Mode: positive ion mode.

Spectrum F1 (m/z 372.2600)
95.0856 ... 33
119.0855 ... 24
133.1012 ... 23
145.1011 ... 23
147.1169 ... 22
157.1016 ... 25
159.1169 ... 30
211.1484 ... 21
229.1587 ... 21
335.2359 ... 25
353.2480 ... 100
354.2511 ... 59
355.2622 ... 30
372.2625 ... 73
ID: Best ion formula, uncertain: C24H35O3+. The selected precursor is its M+1 isotope peak. Estimated probability 0.64. tR 257 s.

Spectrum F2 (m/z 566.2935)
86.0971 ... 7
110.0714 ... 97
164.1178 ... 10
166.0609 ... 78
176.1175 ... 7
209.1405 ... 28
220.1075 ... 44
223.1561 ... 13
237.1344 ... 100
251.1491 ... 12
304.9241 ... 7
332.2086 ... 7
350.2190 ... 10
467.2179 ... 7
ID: Best ion formula, uncertain: C25H40N7O8+. Estimated probability 0.75. tR 119 s.
Peak assignments: 86.0971 C5H12N+ | 110.0714 C5H8N3+ | 164.1178 C9H14N3+ | 166.0609 C7H8N3O2+ | 176.1175 C10H14N3+ | 209.1405 C10H17N4O+ | 220.1075 C11H14N3O2+ | 223.1561 C11H19N4O+ | 332.2086 C17H26N5O2+

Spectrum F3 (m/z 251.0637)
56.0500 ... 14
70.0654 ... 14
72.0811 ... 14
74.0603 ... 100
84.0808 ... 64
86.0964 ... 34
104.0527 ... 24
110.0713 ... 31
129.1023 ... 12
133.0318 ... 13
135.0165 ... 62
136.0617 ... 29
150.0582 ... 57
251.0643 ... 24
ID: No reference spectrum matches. Formula: undetermined. By mass alone: 136.0617 C5H6N5+, 84.0808 C5H10N+, 74.0603 C3H8NO+, 72.0811 C4H10N+, 70.0654 C4H8N+, 56.0500 C3H6N+. Possible markers: 136.0617 (protonated adenine), 84.0808 (lysine or pipecolate immonium). tR 23 s.

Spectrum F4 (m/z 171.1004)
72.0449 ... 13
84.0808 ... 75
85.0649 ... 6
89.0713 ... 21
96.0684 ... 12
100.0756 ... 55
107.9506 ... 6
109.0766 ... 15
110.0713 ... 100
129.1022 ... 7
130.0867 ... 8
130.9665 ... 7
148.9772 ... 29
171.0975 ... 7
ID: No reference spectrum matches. Formula: undetermined. Mass differences fit C2H5NO2 to 96.0684. By mass alone: 130.0867 C6H12NO2+, 129.1022 C6H13N2O+, 110.0713 C5H8N3+, 109.0766 C6H9N2+, 100.0756 C5H10NO+, 85.0649 C5H9O+. Possible markers: 110.0713 (histidine immonium). tR 14 s.

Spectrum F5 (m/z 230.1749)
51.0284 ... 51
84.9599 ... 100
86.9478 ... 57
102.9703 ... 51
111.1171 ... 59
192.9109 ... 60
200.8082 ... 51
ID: Best ion formula, uncertain: C12H24NO3+. tR 300 s.

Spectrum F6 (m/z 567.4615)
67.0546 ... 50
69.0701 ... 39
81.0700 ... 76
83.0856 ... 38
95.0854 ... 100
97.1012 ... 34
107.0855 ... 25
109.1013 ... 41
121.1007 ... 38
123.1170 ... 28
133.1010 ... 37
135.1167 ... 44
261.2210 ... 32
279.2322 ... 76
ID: Best ion formula, uncertain: C34H63O6+. Estimated probability 0.53. tR 429 s.
Peak assignments: 67.0546 C5H7+ | 69.0701 C5H9+ | 81.0700 C6H9+ | 83.0856 C6H11+ | 95.0854 C7H11+ | 97.1012 C7H13+ | 107.0855 C8H11+ | 109.1013 C8H13+ | 121.1007 C9H13+ | 123.1170 C9H15+ | 133.1010 C10H13+ | 135.1167 C10H15+ | 261.2210 C18H29O+ | 279.2322 C18H31O2+

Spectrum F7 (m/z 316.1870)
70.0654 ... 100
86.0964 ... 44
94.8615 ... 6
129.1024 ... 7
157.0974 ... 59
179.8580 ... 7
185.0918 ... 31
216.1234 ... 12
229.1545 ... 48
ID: Tentatively Ser-Pro-Ile, CCC(C)C(NC(=O)C1CCCN1C(=O)C(N)CO)C(=O)O or a related isomer (C14H25N3O5, [M+H]+). Estimated probability 0.55. tR 82 s.
Peak assignments: 70.0654 C4H8N+ | 86.0964 C5H12N+ | 129.1024 C6H13N2O+ | 157.0974 C7H13N2O2+ | 185.0918 C8H13N2O3+ | 216.1234 C10H18NO4+ | 229.1545 C11H21N2O3+
Chance of each structure for C14H25N3O5 [M+H]+: 0.55 Ser-Pro-Ile, CCC(C)C(NC(=O)C1CCCN1C(=O)C(N)CO)C(=O)O | 0.10 Ser-Pro-Leu, CC(C)CC(NC(=O)C1CCCN1C(=O)C(N)CO)C(=O)O | 0.35 something else

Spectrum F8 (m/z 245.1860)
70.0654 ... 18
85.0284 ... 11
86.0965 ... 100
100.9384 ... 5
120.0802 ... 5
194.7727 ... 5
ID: Tentatively H-Leu-Ile-OH, CCC(C)C(NC(=O)C(N)CC(C)C)C(=O)O or a related isomer (C12H24N2O3, [M+H]+). Class: Carboxylic acids and derivatives. Estimated probability 0.56. tR 97 s.
Peak assignments: 70.0654 C4H8N+ | 85.0284 C4H5O2+ | 86.0965 C5H12N+ | 120.0802 C8H10N+

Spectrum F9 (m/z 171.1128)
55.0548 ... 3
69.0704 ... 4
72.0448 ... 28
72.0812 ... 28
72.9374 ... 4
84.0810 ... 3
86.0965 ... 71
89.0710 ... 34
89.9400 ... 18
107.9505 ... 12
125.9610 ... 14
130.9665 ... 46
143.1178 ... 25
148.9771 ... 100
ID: C8H15N2O2+; most likely C8H14N2O2 as [M+H]+. No structure assigned. tR 38 s.

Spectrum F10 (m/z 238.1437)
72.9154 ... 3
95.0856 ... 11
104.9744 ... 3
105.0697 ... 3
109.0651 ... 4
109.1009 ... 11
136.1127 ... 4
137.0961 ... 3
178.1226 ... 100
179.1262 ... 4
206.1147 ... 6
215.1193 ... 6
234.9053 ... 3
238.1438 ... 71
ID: C13H20NO3+; most likely C13H19NO3 as [M+H]+. No structure assigned. Estimated probability 0.83. tR 283 s.
Peak assignments: 95.0856 C7H11+ | 109.1009 C8H13+ | 136.1127 C9H14N+ | 178.1226 C11H16NO+ | 238.1438 C13H20NO3+ (precursor)

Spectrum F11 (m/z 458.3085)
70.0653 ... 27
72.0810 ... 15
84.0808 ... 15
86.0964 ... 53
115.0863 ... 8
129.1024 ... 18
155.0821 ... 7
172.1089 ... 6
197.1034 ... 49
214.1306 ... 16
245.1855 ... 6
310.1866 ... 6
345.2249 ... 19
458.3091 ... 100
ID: C20H40N7O5+; most likely C20H39N7O5 as [M+H]+. No structure assigned. Estimated probability 0.86. tR 132 s.
Peak assignments: 70.0653 C4H8N+ | 72.0810 C4H10N+ | 84.0808 C5H10N+ | 86.0964 C5H12N+ | 115.0863 C5H11N2O+ | 129.1024 C6H13N2O+ | 155.0821 C7H11N2O2+ | 172.1089 C7H14N3O2+ | 197.1034 C8H13N4O2+ | 214.1306 C8H16N5O2+ | 245.1855 C12H25N2O3+ | 310.1866 C14H24N5O3+ | 345.2249 C14H29N6O4+ | 458.3091 C20H40N7O5+ (precursor)

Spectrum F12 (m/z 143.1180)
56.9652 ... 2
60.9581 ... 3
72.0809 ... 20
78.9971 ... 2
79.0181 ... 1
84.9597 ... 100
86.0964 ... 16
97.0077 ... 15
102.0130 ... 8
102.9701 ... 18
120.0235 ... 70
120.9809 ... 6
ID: C7H15N2O+; most likely C7H14N2O as [M+H]+. No structure assigned. Some main peaks are unassigned, so the spectrum may be mixed. tR 130 s.

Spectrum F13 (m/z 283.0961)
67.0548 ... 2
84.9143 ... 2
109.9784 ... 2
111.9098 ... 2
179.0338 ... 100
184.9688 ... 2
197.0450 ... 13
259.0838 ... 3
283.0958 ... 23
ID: C17H15O4+; most likely C17H14O4 as [M+H]+. No structure assigned. Estimated probability 0.87. tR 223 s.
Peak assignments: 179.0338 C9H7O4+ | 283.0958 C17H15O4+ (precursor)

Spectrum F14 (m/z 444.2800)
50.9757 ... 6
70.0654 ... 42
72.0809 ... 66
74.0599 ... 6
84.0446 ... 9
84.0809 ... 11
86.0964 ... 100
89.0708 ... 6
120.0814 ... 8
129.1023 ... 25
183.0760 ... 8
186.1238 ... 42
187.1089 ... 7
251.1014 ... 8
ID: C20H38N5O6+; most likely C20H37N5O6 as [M+H]+. No structure assigned. Estimated probability 0.74. tR 166 s.
Peak assignments: 70.0654 C4H8N+ | 72.0809 C4H10N+ | 74.0599 C3H8NO+ | 84.0446 C4H6NO+ | 84.0809 C5H10N+ | 86.0964 C5H12N+ | 89.0708 C3H9N2O+ | 120.0814 C8H10N+ | 129.1023 C6H13N2O+ | 183.0760 C8H11N2O3+ | 186.1238 C8H16N3O2+

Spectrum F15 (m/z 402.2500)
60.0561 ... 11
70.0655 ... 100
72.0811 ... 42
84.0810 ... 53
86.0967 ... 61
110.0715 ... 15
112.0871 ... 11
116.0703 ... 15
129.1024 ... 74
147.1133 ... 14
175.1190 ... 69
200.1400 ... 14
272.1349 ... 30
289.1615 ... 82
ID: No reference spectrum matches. Formula: undetermined. By mass alone: 129.1024 C6H13N2O+, 116.0703 C5H10NO2+, 86.0967 C5H12N+, 84.0810 C5H10N+, 72.0811 C4H10N+, 70.0655 C4H8N+. Possible markers: 86.0967 (leucine or isoleucine immonium), 84.0810 (lysine or pipecolate immonium), 70.0655 (proline immonium). tR 25 s.

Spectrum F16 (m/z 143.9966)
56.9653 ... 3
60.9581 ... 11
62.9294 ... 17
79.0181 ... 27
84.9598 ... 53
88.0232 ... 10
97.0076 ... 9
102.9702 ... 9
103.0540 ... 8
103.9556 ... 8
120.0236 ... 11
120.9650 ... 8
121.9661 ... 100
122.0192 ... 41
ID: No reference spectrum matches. Formula: undetermined. By mass alone: 79.0181 C5H3O+. tR 334 s.

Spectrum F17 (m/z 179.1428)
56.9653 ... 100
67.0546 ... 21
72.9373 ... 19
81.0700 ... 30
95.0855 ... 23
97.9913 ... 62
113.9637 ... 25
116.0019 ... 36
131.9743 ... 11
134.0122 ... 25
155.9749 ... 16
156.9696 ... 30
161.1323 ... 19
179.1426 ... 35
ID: Best ion formula, uncertain: C12H19O+. Some main peaks are unassigned, so the spectrum may be mixed. tR 430 s.

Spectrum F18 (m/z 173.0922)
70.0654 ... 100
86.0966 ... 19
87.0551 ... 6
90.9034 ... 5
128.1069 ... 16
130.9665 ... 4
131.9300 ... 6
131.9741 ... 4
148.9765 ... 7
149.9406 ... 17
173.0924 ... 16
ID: Tentatively H-pro-gly-oh, O=C(O)CNC(=O)C1CCCN1 or a related isomer (C7H12N2O3, [M+H]+). This scan alone may not settle the call. Estimated probability 0.58. tR 122 s.
Peak assignments: 70.0654 C4H8N+ | 86.0966 C5H12N+ | 87.0551 C3H7N2O+ | 173.0924 C7H13N2O3+ (precursor)
Chance of each structure for C7H12N2O3 [M+H]+: 0.58 H-pro-gly-oh, O=C(O)CNC(=O)C1CCCN1 | 0.42 something else

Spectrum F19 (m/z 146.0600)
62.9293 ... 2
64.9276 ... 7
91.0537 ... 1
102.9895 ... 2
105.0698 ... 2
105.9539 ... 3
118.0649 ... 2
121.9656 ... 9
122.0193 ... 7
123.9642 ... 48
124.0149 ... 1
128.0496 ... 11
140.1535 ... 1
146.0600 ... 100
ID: Best ion formula, uncertain: C9H8NO+. tR 399 s.

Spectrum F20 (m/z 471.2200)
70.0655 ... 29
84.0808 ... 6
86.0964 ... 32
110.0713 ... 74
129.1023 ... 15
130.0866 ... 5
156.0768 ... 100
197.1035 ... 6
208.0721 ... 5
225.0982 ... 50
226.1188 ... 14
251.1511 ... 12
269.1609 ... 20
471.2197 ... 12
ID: C19H31N6O8+; most likely C19H30N6O8 as [M+H]+. No structure assigned. Class: Polypeptides. Estimated probability 0.87. tR 21 s.
Peak assignments: 70.0655 C4H8N+ | 84.0808 C5H10N+ | 86.0964 C5H12N+ | 110.0713 C5H8N3+ | 129.1023 C6H13N2O+ | 130.0866 C6H12NO2+ | 156.0768 C6H10N3O2+ | 197.1035 C8H13N4O2+ | 208.0721 C9H10N3O3+ | 225.0982 C9H13N4O3+ | 226.1188 C10H16N3O3+ | 251.1511 C12H19N4O2+ | 269.1609 C12H21N4O3+ | 471.2197 C19H31N6O8+ (precursor)
Chance of each structure for C19H30N6O8 [M+H]+: 0.05 CC(C)CC(NC(=O)C(CC(=O)O)NC(=O)C(N)CO)C(=O)NC(Cc1cnc[nH]1)C(=O)O (in silico) | 0.05 CCC(C)C(NC(=O)C(CC(=O)O)NC(=O)C(N)CO)C(=O)NC(Cc1cnc[nH]1)C(=O)O (in silico) | 0.90 something else

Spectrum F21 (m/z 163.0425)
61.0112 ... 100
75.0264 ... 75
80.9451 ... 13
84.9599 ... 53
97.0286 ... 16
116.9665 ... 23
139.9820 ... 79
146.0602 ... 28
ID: [M+H]+ of C6H10O3S; best candidate, uncertain: 5-methylsulfanyl-3-oxopentanoic acid, CSCCC(=O)CC(=O)O. tR 76 s.

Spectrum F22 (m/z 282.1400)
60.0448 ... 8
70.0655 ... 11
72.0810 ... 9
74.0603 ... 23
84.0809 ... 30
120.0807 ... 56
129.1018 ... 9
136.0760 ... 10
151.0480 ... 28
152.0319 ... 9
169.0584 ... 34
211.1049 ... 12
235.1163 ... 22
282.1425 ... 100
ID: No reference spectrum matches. Formula: undetermined. By mass alone: 74.0603 C3H8NO+, 72.0810 C4H10N+, 70.0655 C4H8N+, 60.0448 C2H6NO+. Possible markers: 70.0655 (proline immonium). tR 32 s.

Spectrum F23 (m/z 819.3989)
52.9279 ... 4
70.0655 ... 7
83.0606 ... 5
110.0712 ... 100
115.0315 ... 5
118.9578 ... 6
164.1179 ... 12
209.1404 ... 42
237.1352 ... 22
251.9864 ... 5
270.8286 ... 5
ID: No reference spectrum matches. Formula: undetermined. By mass alone: 164.1179 C9H14N3+, 110.0712 C5H8N3+, 70.0655 C4H8N+. Possible markers: 110.0712 (histidine immonium). tR 178 s.

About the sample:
Species: Rattus norvegicus
Acquired on: Q Exactive
Setting: site NY
Method: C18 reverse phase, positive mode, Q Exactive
Extract: 50% MeOH
Material: cecum
Title: CMI - SEED - Cecum Metabolomics
